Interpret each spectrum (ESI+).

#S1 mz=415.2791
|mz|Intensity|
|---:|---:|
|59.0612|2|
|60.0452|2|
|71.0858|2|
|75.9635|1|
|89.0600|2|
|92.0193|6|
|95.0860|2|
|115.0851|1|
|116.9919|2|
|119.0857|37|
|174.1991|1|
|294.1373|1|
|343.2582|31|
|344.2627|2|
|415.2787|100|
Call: Small ions: 119.0857 C9H11+, 89.0600 C4H9O2+. Elutes at 8.9 min.

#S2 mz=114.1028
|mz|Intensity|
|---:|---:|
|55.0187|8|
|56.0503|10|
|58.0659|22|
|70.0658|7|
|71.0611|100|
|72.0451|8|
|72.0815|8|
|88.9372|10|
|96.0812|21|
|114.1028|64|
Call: Ion C5H12N3+, likely [M+H]+ of C5H11N3; structure open. (p = 0.73). Elutes at 9.1 min.
Peak assignments: 56.0503 C3H6N+ (loss of C2H6N2) | 58.0659 C3H8N+ (loss of C2H4N2) | 70.0658 C4H8N+ (loss of CH4N2) | 71.0611 C3H7N2+ (loss of C2H5N) | 72.0815 C4H10N+ (loss of CH2N2) | 114.1028 precursor

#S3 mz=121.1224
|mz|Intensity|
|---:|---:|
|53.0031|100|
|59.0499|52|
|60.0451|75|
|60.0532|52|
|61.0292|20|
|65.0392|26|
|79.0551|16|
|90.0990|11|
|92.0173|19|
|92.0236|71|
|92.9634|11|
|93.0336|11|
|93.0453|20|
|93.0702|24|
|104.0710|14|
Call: Unassigned. Elutes at 8.9 min.

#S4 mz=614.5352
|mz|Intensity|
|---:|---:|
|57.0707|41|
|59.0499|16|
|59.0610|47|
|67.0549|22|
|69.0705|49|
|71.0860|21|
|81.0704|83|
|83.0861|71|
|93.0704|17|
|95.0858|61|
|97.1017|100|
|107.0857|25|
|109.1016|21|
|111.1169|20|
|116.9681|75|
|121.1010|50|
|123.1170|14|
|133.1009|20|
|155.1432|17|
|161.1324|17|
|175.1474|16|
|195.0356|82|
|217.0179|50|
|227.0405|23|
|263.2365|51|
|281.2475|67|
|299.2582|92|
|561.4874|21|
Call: Tentative composition C36H72NO6+. (p = 0.68). Elutes at 8.9 min.
Peak assignments: 57.0707 C4H9+ | 59.0499 C3H7O+ | 67.0549 C5H7+ | 69.0705 C5H9+ | 71.0860 C5H11+ | 81.0704 C6H9+ | 83.0861 C6H11+ | 93.0704 C7H9+ | 95.0858 C7H11+ | 97.1017 C7H13+ | 107.0857 C8H11+ | 109.1016 C8H13+ | 111.1169 C8H15+ | 121.1010 C9H13+ | 123.1170 C9H15+ | 133.1009 C10H13+ | 155.1432 C10H19O+ | 161.1324 C12H17+ | 281.2475 C18H33O2+ | 299.2582 C18H35O3+ | 561.4874 C36H65O4+ (loss of 2 H2O + NH3)

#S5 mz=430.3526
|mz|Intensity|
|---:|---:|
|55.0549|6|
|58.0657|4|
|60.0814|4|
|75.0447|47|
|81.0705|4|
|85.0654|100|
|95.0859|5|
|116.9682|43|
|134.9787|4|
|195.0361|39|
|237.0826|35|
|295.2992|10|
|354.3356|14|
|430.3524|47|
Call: Small ions: 85.0654 C5H9O+, 75.0447 C3H7O2+. Elutes at 9.1 min.

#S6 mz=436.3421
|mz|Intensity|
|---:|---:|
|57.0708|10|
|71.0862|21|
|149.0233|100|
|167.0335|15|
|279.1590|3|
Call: Ion C26H46NO4+, likely [M+NH4]+ of C26H42O4; structure open. Likely class: Benzene and substituted derivatives. (p = 0.91). Elutes at 9.0 min.
Structure candidates for C26H42O4 [M+NH4]+, most likely first: Dinonyl phthalate, CCCCCCCCCOC(=O)c1ccccc1C(=O)OCCCCCCCCC 0.11 | Octyl decyl phthalate, CCCCCCCCCCOC(=O)c1ccccc1C(=O)OCCCCCCCC 0.05 | 1-O-heptyl 2-O-undecyl benzene-1,2-dicarboxylate, CCCCCCCCCCCOC(=O)c1ccccc1C(=O)OCCCCCCC 0.04 | bis(2-ethylheptyl) benzene-1,2-dicarboxylate, CCCCCC(CC)COC(=O)c1ccccc1C(=O)OCC(CC)CCCCC 0.03 | something else 0.77
Peak assignments: 57.0708 C4H9+ | 71.0862 C5H11+ | 149.0233 C8H5O3+ | 167.0335 C8H7O4+

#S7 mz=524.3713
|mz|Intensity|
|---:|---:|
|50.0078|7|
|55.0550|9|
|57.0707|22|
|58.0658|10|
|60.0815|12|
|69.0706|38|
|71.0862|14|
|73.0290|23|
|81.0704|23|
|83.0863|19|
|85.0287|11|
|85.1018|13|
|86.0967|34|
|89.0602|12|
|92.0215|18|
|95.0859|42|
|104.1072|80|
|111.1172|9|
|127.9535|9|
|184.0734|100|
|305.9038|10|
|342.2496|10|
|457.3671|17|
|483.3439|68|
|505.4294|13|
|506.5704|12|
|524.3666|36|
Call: Tentative composition C26H55NO7P+. Likely class: Glycerophospholipids. (p = 0.86). Elutes at 9.1 min.
Peak assignments: 55.0550 C4H7+ | 57.0707 C4H9+ | 58.0658 C3H8N+ | 60.0815 C3H10N+ | 69.0706 C5H9+ | 71.0862 C5H11+ | 73.0290 C3H5O2+ | 81.0704 C6H9+ | 83.0863 C6H11+ | 85.0287 C4H5O2+ | 85.1018 C6H13+ | 86.0967 C5H12N+ | 95.0859 C7H11+ | 104.1072 C5H14NO+ | 111.1172 C8H15+ | 184.0734 C5H15NO4P+ | 524.3666 precursor

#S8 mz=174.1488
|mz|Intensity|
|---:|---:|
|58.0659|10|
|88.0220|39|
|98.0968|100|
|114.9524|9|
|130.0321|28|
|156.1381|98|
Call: Composition C9H20NO2+; not identified further. (p = 1.00). Elutes at 9.1 min.
Structure candidates for C9H21NO3 [M+H-H2O]+, most likely first: Triisopropanolamine, CC(O)CN(CC(C)O)CC(C)O 0.30 | something else 0.70
Peak assignments: 58.0659 C3H8N+ | 98.0968 C6H12N+ (loss of C3H8O2) | 156.1381 C9H18NO+ (loss of H2O)

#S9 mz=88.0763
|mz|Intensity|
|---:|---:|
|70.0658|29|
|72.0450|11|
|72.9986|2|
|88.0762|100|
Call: Ion C4H10NO+, likely [M+H]+ of C4H9NO; structure open. (p = 0.83). Elutes at 9.0 min.
Peak assignments: 70.0658 C4H8N+ (loss of H2O) | 72.0450 C3H6NO+ (loss of CH4) | 88.0762 precursor

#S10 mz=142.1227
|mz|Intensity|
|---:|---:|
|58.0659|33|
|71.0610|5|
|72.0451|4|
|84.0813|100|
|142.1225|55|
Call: Ion C8H16NO+, likely [M+H]+ of C8H15NO; structure open. (p = 0.72). Elutes at 9.0 min.
Peak assignments: 58.0659 C3H8N+ (loss of C5H8O) | 84.0813 C5H10N+ (loss of C3H6O) | 142.1225 precursor

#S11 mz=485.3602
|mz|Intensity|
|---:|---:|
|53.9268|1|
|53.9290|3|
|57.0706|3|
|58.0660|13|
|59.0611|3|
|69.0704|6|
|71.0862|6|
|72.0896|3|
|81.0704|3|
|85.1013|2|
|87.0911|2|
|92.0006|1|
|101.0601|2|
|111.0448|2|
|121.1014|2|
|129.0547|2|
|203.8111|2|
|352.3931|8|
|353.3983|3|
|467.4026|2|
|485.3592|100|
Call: Small ions: 129.0547 C6H9O3+, 121.1014 C9H13+, 111.0448 C6H7O2+, 101.0601 C5H9O2+, 85.1013 C6H13+, 81.0704 C6H9+, 71.0862 C5H11+, 69.0704 C5H9+. Elutes at 8.9 min.

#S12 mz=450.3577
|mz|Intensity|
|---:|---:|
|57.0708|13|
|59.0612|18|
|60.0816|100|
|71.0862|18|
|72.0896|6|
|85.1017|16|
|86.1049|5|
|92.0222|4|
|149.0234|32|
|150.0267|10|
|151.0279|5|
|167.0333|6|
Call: Tentative composition C27H48NO4+. Another ion of the same compound would help confirm this. (p = 0.68). Elutes at 9.0 min.
Peak assignments: 57.0708 C4H9+ | 71.0862 C5H11+ | 85.1017 C6H13+ | 149.0234 C8H5O3+ | 167.0333 C8H7O4+

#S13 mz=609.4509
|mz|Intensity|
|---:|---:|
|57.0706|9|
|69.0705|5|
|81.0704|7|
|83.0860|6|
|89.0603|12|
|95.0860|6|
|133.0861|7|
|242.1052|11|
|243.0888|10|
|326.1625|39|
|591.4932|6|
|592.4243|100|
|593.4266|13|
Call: Small ions: 133.0861 C6H13O3+, 95.0860 C7H11+, 89.0603 C4H9O2+, 83.0860 C6H11+, 81.0704 C6H9+, 69.0705 C5H9+. Elutes at 9.1 min.

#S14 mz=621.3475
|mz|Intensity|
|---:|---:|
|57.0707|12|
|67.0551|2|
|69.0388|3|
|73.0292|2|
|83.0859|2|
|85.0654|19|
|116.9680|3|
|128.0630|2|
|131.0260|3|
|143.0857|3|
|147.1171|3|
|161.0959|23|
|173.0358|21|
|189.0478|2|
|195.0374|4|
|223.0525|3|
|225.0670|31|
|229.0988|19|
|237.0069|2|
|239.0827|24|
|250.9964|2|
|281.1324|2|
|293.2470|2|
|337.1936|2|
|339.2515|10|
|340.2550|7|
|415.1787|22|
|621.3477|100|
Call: Small ions: 147.1171 C11H15+, 143.0857 C11H11+, 85.0654 C5H9O+, 83.0859 C6H11+. Elutes at 9.0 min.

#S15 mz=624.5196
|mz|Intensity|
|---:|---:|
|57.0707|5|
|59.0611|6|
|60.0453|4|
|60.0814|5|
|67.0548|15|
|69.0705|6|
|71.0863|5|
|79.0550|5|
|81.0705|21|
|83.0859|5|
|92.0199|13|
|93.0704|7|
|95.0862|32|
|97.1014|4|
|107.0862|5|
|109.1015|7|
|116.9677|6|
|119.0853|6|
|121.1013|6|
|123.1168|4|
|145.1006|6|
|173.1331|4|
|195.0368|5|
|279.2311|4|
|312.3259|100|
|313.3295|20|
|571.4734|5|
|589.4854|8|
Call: Tentative composition C37H70NO6+. (p = 0.56). Elutes at 8.9 min.
Peak assignments: 57.0707 C4H9+ | 60.0814 C3H10N+ | 67.0548 C5H7+ | 69.0705 C5H9+ | 71.0863 C5H11+ | 79.0550 C6H7+ | 81.0705 C6H9+ | 83.0859 C6H11+ | 93.0704 C7H9+ | 95.0862 C7H11+ | 97.1014 C7H13+ | 107.0862 C8H11+ | 109.1015 C8H13+ | 119.0853 C9H11+ | 121.1013 C9H13+ | 123.1168 C9H15+ | 145.1006 C11H13+ | 312.3259 C20H42NO+ | 571.4734 C37H63O4+ (loss of 2 H2O + NH3) | 589.4854 C37H65O5+ (loss of H2O + NH3)

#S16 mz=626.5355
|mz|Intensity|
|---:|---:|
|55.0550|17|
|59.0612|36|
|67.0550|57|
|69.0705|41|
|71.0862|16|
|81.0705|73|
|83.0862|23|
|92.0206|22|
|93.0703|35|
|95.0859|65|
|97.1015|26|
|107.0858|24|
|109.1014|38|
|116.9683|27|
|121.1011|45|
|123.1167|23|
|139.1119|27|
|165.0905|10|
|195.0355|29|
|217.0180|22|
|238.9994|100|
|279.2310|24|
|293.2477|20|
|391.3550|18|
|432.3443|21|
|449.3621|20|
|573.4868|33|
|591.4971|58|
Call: Ion C37H72NO6+, likely [M+NH4]+ of C37H68O6; structure open. (p = 0.76). Elutes at 8.9 min.
Peak assignments: 55.0550 C4H7+ | 67.0550 C5H7+ | 69.0705 C5H9+ | 71.0862 C5H11+ | 81.0705 C6H9+ | 83.0862 C6H11+ | 93.0703 C7H9+ | 95.0859 C7H11+ | 97.1015 C7H13+ | 107.0858 C8H11+ | 109.1014 C8H13+ | 121.1011 C9H13+ | 123.1167 C9H15+ | 139.1119 C9H15O+ | 165.0905 C10H13O2+ | 293.2477 C19H33O2+

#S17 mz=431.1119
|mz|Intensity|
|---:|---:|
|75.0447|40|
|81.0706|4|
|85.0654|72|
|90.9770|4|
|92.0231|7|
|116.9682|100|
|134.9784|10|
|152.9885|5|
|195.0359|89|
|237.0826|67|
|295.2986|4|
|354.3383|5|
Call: Small ions: 85.0654 C5H9O+, 75.0447 C3H7O2+. Elutes at 9.0 min.

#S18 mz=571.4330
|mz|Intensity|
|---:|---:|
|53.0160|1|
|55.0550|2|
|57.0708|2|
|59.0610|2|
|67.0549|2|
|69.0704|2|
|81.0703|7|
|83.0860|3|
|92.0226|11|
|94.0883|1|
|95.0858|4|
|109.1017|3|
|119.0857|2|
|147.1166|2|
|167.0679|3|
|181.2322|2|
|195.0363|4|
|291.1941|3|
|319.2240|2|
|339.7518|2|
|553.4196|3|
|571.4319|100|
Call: Tentative composition C34H60NaO5+. (p = 0.54). Elutes at 8.9 min.
Peak assignments: 55.0550 C4H7+ | 57.0708 C4H9+ | 67.0549 C5H7+ | 69.0704 C5H9+ | 81.0703 C6H9+ | 83.0860 C6H11+ | 95.0858 C7H11+ | 109.1017 C8H13+ | 119.0857 C9H11+ | 147.1166 C11H15+ | 167.0679 C7H12NaO3+ | 291.1941 C16H28NaO3+ | 571.4319 precursor

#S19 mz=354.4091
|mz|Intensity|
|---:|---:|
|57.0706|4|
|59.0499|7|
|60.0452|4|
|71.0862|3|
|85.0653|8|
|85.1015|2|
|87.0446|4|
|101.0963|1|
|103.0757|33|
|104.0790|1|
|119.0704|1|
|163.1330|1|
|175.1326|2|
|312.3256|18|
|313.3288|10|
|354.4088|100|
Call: Small ions: 103.0757 C5H11O2+, 87.0446 C4H7O2+, 85.1015 C6H13+, 85.0653 C5H9O+, 71.0862 C5H11+. Elutes at 9.1 min.

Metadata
Sample origin: Homo sapiens
Mass spectrometer: Q-Exactive MS
Study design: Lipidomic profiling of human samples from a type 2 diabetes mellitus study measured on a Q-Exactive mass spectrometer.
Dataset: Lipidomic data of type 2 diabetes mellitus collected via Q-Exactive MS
